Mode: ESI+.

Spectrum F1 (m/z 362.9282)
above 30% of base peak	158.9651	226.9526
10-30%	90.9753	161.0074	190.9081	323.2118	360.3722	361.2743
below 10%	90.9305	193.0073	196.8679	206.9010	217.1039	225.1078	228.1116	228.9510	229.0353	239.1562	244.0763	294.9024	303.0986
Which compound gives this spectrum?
Reads as inorganic or metal-containing ion. A better scan would help confirm this. RT 13.4 min.

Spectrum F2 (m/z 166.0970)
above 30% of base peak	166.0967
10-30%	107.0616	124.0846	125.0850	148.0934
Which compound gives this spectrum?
Best ion formula, uncertain: C8H12N3O+. A better scan would help confirm this. RT 13.8 min.

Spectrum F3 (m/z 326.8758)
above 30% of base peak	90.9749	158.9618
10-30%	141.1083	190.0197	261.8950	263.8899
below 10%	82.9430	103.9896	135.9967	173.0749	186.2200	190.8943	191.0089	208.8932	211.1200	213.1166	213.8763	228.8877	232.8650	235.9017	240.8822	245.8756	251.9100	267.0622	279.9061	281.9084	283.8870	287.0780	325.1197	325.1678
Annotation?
Reads as inorganic or metal-containing ion. A better scan would help confirm this. RT 14.3 min.

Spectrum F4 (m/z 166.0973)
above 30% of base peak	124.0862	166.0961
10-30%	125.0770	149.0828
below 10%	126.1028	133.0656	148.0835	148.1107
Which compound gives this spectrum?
Ion C8H12N3O+, likely [M+H]+ of C8H11N3O; structure open. A better scan would help confirm this. RT 14.6 min.
Structure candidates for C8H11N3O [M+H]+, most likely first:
N-(2,5-dimethylpyrimidin-4-yl)acetamide, CC(=O)Nc1nc(C)ncc1C (in silico) (8%)
CC(=O)Nc1cnc(C)nc1C (in silico) (4%)
CC(=O)Nc1nc(C)cnc1C (in silico) (3%)
not listed (85%)
Peak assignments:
166.0961: C8H12N3O+ (precursor)
124.0862: C6H10N3+ loss of C2H2O

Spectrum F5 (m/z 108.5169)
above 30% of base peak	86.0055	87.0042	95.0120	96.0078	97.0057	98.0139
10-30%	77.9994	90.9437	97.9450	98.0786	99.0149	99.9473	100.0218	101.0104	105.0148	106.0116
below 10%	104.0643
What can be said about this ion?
Not annotated. RT 14.8 min.

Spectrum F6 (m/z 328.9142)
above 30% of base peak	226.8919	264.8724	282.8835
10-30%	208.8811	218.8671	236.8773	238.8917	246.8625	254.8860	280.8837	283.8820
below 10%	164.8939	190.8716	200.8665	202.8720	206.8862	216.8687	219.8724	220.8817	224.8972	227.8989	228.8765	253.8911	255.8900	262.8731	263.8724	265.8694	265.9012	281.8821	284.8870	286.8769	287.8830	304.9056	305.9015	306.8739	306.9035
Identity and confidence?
Reads as inorganic or metal-containing ion. RT 14.9 min.

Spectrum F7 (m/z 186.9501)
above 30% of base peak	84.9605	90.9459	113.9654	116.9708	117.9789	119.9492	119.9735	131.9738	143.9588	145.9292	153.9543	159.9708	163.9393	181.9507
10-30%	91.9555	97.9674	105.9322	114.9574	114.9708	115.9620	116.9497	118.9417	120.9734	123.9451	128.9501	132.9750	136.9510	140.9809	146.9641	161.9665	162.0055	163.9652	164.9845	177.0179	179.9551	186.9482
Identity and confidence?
Reads as inorganic or metal-containing ion. RT 15.0 min.

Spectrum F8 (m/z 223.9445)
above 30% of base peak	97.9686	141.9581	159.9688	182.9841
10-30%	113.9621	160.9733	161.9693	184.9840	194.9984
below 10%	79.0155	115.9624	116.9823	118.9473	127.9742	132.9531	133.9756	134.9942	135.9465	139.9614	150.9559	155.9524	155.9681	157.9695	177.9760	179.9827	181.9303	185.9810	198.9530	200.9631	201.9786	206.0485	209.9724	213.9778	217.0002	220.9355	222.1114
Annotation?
Reads as inorganic or metal-containing ion. RT 15.0 min.

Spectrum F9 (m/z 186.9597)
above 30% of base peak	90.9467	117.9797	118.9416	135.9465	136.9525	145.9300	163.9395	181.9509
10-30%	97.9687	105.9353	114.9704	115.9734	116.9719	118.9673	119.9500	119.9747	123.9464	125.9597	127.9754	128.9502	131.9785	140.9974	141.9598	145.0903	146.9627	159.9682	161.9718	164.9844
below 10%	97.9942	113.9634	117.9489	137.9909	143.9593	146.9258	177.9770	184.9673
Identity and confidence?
Reads as inorganic or metal-containing ion. RT 15.0 min.

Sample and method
Species: Mus musculus
MS platform: maXis
Health: autism spectrum disorder model
Project: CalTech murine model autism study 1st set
